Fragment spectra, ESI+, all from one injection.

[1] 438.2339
84.0445 (15, C4H6NO+), 84.0810 (31, C5H10N+), 86.0966 (100, C5H12N+), 87.0555 (10, C3H7N2O+), 98.0603 (8, C5H8NO+), 102.0555 (10, C4H8NO2+), 104.1068 (10, C5H14NO+), 110.0713 (34, C5H8N3+), 113.0347 (14, C4H5N2O2+), 116.0707 (59, C5H10NO2+), 120.0808 (26, C8H10N+), 125.0714 (11, C6H9N2O+), 129.1024 (11, C6H13N2O+), 130.0500 (7, C5H8NO3+), 130.0861 (6, C6H12NO2+), 133.0322 (9), 136.0759 (22, C8H10NO+), 156.0770 (11, C6H10N3O2+), 181.0974 (8, C9H13N2O2+), 182.0936 (21), 183.1132 (6, C9H15N2O2+), 183.1491 (14, C10H19N2O+), 184.0735 (10), 193.0614 (9, C9H9N2O3+), 200.1397 (7, C9H18N3O2+), 210.0875 (8, C9H12N3O3+), 211.1080 (9, C10H15N2O3+), 211.1444 (14, C11H19N2O2+), 213.1235 (75, C10H17N2O3+), 226.1201 (10, C12H18O4+•), 229.1552 (14, C11H21N2O3+), 230.1142 (14, C9H16N3O4+), 295.1768 (10, C14H23N4O3+), 323.1725 (26, C15H23N4O4+), 421.2094 (8, C20H29N4O6+ (loss of NH3)), 438.2365 (37, C20H32N5O6+ precursor)
ID: Tentative composition C20H32N5O6+. Another ion of the same compound would help confirm this. Retention 123 s.

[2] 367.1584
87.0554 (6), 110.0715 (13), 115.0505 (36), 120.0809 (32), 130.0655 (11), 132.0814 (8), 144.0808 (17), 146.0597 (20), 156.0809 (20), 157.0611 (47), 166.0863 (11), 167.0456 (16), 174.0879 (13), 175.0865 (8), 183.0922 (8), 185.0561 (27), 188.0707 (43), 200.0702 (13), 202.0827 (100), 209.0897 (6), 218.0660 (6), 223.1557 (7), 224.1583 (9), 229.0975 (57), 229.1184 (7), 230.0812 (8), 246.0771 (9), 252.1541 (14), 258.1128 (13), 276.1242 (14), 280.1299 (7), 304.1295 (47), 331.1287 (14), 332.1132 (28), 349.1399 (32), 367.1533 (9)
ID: By mass alone: 157.0611 C6H9N2O3+, 156.0809 C11H10N+, 144.0808 C10H10N+, 132.0814 C9H10N+, 130.0655 C9H8N+, 120.0809 C8H10N+, 115.0505 C4H7N2O2+, 110.0715 C5H8N3+, 87.0554 C3H7N2O+. Commonly read as 120.0809 (phenylalanine immonium), though other structures fit. Retention 98 s.

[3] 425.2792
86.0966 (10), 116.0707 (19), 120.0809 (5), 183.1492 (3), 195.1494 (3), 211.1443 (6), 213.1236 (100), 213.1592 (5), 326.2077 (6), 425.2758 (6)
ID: By mass alone: 120.0809 C8H10N+, 116.0707 C5H10NO2+, 86.0966 C5H12N+. Formula candidates: C26H37N2O3+ (89% of fragment height). Retention 126 s.

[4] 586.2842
84.0446 (14, C4H6NO+), 102.0554 (12, C4H8NO2+), 118.0864 (21, C5H12NO2+), 184.1080 (18, C8H14N3O2+), 187.0714 (9, C7H11N2O4+), 189.1237 (11, C8H17N2O3+), 195.0767 (100, C9H11N2O3+), 199.1065 (26, C7H13N5O2+•), 212.1033 (83, C9H14N3O3+), 218.0930 (11, C11H12N3O2+), 227.1032 (30), 236.1040 (12, C11H14N3O3+), 264.0991 (16), 266.1136 (8, C12H16N3O4+), 282.1099 (41), 284.1243 (36, C12H18N3O5+), 288.0966 (10), 294.1088 (30), 306.1089 (36), 307.0931 (21), 311.1698 (11, C13H27O8+), 323.1347 (15), 324.1195 (44, C14H18N3O6+), 327.1658 (9), 341.1451 (28), 355.1619 (14), 364.1131 (12), 381.1409 (42, C16H21N4O7+), 398.1683 (16, C16H24N5O7+), 441.2103 (9, C18H29N6O7+), 452.1794 (30, C19H26N5O8+), 469.2036 (36, C19H29N6O8+), 470.1901 (8), 472.2417 (27, C20H34N5O8+), 568.2735 (12, C24H38N7O9+ (loss of H2O)), 586.2853 (62, C24H40N7O10+ precursor)
ID: Tentative composition C24H40N7O10+. Retention 107 s.

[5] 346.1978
84.0447 (13, C4H6NO+), 86.0967 (8, C5H12N+), 100.0758 (10, C5H10NO+), 102.0551 (15, C4H8NO2+), 112.0507 (3), 118.0864 (70, C5H12NO2+), 138.0916 (8, C8H12NO+), 155.1180 (4), 156.1020 (6, C8H14NO2+), 183.1130 (100, C9H15N2O2+), 184.0974 (7, C9H14NO3+), 201.1236 (61, C9H17N2O3+), 211.1079 (25, C10H15N2O3+), 212.0924 (5, C10H14NO4+), 229.1188 (66, C10H17N2O4+), 246.1344 (4, C11H20NO5+), 247.1289 (4, C10H19N2O5+ (loss of C5H9NO)), 311.1596 (4), 329.1711 (15, C15H25N2O6+ (loss of NH3)), 346.1967 (20, C15H28N3O6+ precursor)
ID: Tentatively Glu-Val-Val, CC(C)C(NC(=O)C(NC(=O)C(N)CCC(=O)O)C(C)C)C(=O)O or a related isomer (C15H27N3O6, [M+H]+). Class: Polypeptides. Retention 93 s.
Possible structures for C15H27N3O6 [M+H]+ (probability): Glu-Val-Val, CC(C)C(NC(=O)C(NC(=O)C(N)CCC(=O)O)C(C)C)C(=O)O (0.58); something else (0.42)

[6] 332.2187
84.0446 (4), 86.0966 (100, C5H12N+), 90.0550 (5, C3H8NO2+), 102.0550 (5, C4H8NO2+), 185.1651 (61, C10H21N2O+), 197.1288 (6, C10H17N2O2+), 201.0871 (14, C8H13N2O4+), 213.1600 (18, C11H21N2O2+), 215.1393 (31, C10H19N2O3+), 233.1499 (3), 243.1344 (16, C11H19N2O4+ (loss of C4H11NO))
ID: Tentatively Leu-Val-Thr, CC(C)CC(N)C(=O)NC(C(=O)NC(C(=O)O)C(C)O)C(C)C or a related isomer (C15H29N3O5, [M+H]+). Class: Polypeptides. Retention 71 s.
Possible structures for C15H29N3O5 [M+H]+ (probability): Leu-Val-Thr, CC(C)CC(N)C(=O)NC(C(=O)NC(C(=O)O)C(C)O)C(C)C (0.09); Val-Leu-Thr, CC(C)CC(NC(=O)C(N)C(C)C)C(=O)NC(C(=O)O)C(C)O (0.05); Ile-Val-Thr, CCC(C)C(N)C(=O)NC(C(=O)NC(C(=O)O)C(C)O)C(C)C (0.04); something else (0.82)

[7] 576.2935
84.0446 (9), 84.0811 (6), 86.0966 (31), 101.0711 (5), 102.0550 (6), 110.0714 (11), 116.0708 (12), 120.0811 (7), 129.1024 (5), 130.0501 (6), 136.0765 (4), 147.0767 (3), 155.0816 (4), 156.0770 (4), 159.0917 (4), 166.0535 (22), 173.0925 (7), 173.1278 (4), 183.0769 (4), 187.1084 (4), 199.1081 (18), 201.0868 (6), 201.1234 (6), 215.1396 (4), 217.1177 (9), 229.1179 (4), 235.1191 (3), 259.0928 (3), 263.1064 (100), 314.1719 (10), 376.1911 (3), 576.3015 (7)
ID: By mass alone: 173.0925 C7H13N2O3+, 130.0501 C5H8NO3+, 120.0811 C8H10N+, 116.0708 C5H10NO2+, 110.0714 C5H8N3+, 102.0550 C4H8NO2+, 86.0966 C5H12N+, 84.0811 C5H10N+, 84.0446 C4H6NO+. Commonly read as 86.0966 (leucine or isoleucine immonium), though other structures fit. Retention 122 s.

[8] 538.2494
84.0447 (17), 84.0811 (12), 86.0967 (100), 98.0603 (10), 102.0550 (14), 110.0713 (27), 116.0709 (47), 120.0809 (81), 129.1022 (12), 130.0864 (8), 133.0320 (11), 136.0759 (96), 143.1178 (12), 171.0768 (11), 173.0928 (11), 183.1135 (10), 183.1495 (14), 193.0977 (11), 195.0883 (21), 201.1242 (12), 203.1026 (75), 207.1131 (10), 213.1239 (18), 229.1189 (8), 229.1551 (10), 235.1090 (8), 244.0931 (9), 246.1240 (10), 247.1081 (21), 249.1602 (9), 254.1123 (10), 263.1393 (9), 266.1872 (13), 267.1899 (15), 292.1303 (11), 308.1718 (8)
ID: By mass alone: 171.0768 C7H11N2O3+, 136.0759 C8H10NO+, 130.0864 C6H12NO2+, 120.0809 C8H10N+, 116.0709 C5H10NO2+, 110.0713 C5H8N3+, 102.0550 C4H8NO2+, 98.0603 C5H8NO+, 86.0967 C5H12N+, 84.0811 C5H10N+, 84.0447 C4H6NO+. Commonly read as 136.0759 (tyrosine immonium), 120.0809 (phenylalanine immonium), 110.0713 (histidine immonium), though other structures fit. Retention 126 s.

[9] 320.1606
84.0814 (6, C5H10N+), 86.0967 (12, C5H12N+), 104.0532 (3), 110.0713 (15, C5H8N3+), 116.0708 (10, C5H10NO2+), 120.0809 (52, C8H10N+), 129.1027 (4), 132.1023 (3), 133.0324 (7), 157.0768 (4), 172.1157 (3), 173.1296 (5, C8H17N2O2+), 175.0876 (3), 217.1341 (100, C13H17N2O+), 223.1080 (42, C11H15N2O3+ (loss of C5H7NO)), 232.1084 (4), 245.1291 (35, C14H17N2O2+ (loss of C2H5NO2)), 302.1496 (11, C16H20N3O3+ (loss of H2O)), 320.1602 (39, C16H22N3O4+ precursor)
ID: Tentatively Pro-Phe-Gly, O=C(O)CNC(=O)C(Cc1ccccc1)NC(=O)C1CCCN1 or a related isomer (C16H21N3O4, [M+H]+). Retention 118 s.
Possible structures for C16H21N3O4 [M+H]+ (probability): Pro-Phe-Gly, O=C(O)CNC(=O)C(Cc1ccccc1)NC(=O)C1CCCN1 (0.67); something else (0.33)

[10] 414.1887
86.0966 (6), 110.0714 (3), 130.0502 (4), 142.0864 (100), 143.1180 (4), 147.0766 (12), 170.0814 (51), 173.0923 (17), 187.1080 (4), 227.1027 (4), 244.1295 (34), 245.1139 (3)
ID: By mass alone: 173.0923 C7H13N2O3+, 170.0814 C8H12NO3+, 147.0766 C5H11N2O3+, 142.0864 C7H12NO2+, 86.0966 C5H12N+. Formula candidates: C18H28N3O8+ (100% of fragment height). Retention 119 s.

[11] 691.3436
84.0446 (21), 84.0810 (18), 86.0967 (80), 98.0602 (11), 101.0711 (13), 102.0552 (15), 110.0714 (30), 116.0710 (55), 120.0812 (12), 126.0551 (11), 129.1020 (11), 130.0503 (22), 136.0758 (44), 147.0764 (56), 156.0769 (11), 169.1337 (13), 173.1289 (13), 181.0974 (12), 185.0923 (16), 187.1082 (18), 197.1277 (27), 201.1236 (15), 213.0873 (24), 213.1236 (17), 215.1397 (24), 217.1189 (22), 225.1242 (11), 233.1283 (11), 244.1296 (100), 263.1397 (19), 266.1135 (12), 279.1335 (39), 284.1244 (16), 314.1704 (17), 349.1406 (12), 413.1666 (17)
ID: By mass alone: 173.1289 C8H17N2O2+, 169.1337 C9H17N2O+, 156.0769 C6H10N3O2+, 147.0764 C5H11N2O3+, 136.0758 C8H10NO+, 130.0503 C5H8NO3+, 126.0551 C6H8NO2+, 120.0812 C8H10N+, 116.0710 C5H10NO2+, 110.0714 C5H8N3+, 102.0552 C4H8NO2+, 101.0711 C4H9N2O+, 98.0602 C5H8NO+, 86.0967 C5H12N+, 84.0810 C5H10N+, 84.0446 C4H6NO+. Commonly read as 136.0758 (tyrosine immonium), 110.0714 (histidine immonium), 86.0967 (leucine or isoleucine immonium), though other structures fit. Retention 123 s.

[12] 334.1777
84.0447 (10, C4H6NO+), 86.0966 (49, C5H12N+), 102.0549 (7, C4H8NO2+), 130.0653 (28, C9H8N+), 130.0864 (4), 132.0442 (3), 132.0809 (16, C9H10N+), 144.0808 (24, C10H10N+), 157.0765 (4, C10H9N2+), 158.0603 (12, C10H8NO+), 159.0919 (69, C10H11N2+), 160.0759 (5, C10H10NO+), 170.0602 (24, C11H8NO+), 175.0869 (65, C10H11N2O+), 187.1445 (3), 203.0820 (21, C11H11N2O2+), 204.0662 (7, C11H10NO3+), 221.0923 (100, C11H13N2O3+), 237.0847 (4), 299.1031 (7), 317.1139 (45), 334.1771 (14, C17H24N3O4+ precursor)
ID: C17H24N3O4+; most likely C17H23N3O4 as [M+H]+. No structure assigned. Class: Carboxylic acids and derivatives. Retention 116 s.

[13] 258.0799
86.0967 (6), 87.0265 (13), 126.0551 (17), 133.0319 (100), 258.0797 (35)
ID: Formula candidates: C11H16NO4S+ (92% of fragment height). Top candidate: [M+H]+ of C11H15NO4S. If C11H16NO4S+: assigned ions: 133.0319 C5H9O2S+, 126.0551 C6H8NO2+, 87.0265 C4H7S+, 86.0967 C5H12N+. Retention 101 s.

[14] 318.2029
86.0966 (35, C5H12N+), 87.0555 (13, C3H7N2O+), 114.0915 (8, C6H12NO+), 118.0864 (5, C5H12NO2+), 128.1072 (4), 132.1020 (6, C6H14NO2+), 159.1130 (94, C7H15N2O2+), 173.1287 (100, C8H17N2O2+), 187.1079 (25, C8H15N2O3+), 201.1236 (26, C9H17N2O3+), 205.1184 (5, C8H17N2O4+), 219.1344 (4, C9H19N2O4+ (loss of C5H9NO)), 300.1233 (13)
ID: C14H28N3O5+; most likely C14H27N3O5 as [M+H]+. No structure assigned. Class: Carboxylic acids and derivatives. Retention 125 s.
Possible structures for C14H27N3O5 [M+H]+ (probability): Ser-Val-Leu, CC(C)CC(NC(=O)C(NC(=O)C(N)CO)C(C)C)C(=O)O (0.25); Ser-Val-Ile, CCC(C)C(NC(=O)C(NC(=O)C(N)CO)C(C)C)C(=O)O (0.12); something else (0.63)

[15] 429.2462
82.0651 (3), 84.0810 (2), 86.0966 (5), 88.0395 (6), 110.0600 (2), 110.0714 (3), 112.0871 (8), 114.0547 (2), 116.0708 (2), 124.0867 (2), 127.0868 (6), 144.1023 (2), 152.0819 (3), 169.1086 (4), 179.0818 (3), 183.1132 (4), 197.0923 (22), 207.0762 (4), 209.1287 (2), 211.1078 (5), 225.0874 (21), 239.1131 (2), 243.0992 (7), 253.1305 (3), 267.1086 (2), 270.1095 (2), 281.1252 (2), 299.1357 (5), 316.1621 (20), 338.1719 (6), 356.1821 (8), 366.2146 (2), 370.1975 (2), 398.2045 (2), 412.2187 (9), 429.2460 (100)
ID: Mass differences fit NH3 to 412.2187. By mass alone: 169.1086 C7H13N4O+, 152.0819 C7H10N3O+, 144.1023 C7H14NO2+, 127.0868 C6H11N2O+, 124.0867 C6H10N3+, 116.0708 C5H10NO2+, 114.0547 C5H8NO2+, 112.0871 C5H10N3+, 110.0714 C5H8N3+, 88.0395 C3H6NO2+, 86.0966 C5H12N+, 84.0810 C5H10N+, 82.0651 C5H8N+. Commonly read as 110.0714 (histidine immonium), 86.0966 (leucine or isoleucine immonium), though other structures fit. Retention 117 s.

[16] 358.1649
84.0809 (8, C5H10N+), 86.0602 (12, C4H8NO+), 86.0965 (5, C5H12N+), 100.0757 (6, C5H10NO+), 114.0552 (22, C5H8NO2+), 115.0392 (5, C5H7O3+), 116.0709 (20, C5H10NO2+), 133.0324 (5), 138.0918 (9, C8H12NO+), 142.0979 (6), 147.0767 (9), 166.0863 (5, C9H12NO2+), 183.1133 (14), 183.1492 (7), 184.0972 (100, C9H14NO3+), 211.1081 (31), 211.1435 (7), 212.0919 (84, C10H14NO4+), 215.1395 (7), 216.1434 (5), 225.1245 (8), 226.1071 (7, C11H16NO4+), 227.1027 (6), 243.1353 (15), 244.1301 (10), 245.1127 (66), 245.1335 (9, C19H17+), 251.0875 (6), 269.0590 (6), 283.1062 (12), 295.1289 (5), 309.2148 (5), 313.1378 (7), 323.1230 (25), 340.1943 (5), 341.1336 (22)
ID: Tentative composition C20H24NO5+. Retention 68 s.

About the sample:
Sample origin: Mus musculus
MS platform: Q Exactive
Material: feces
Title: IHCair BSH mouse fecal QE
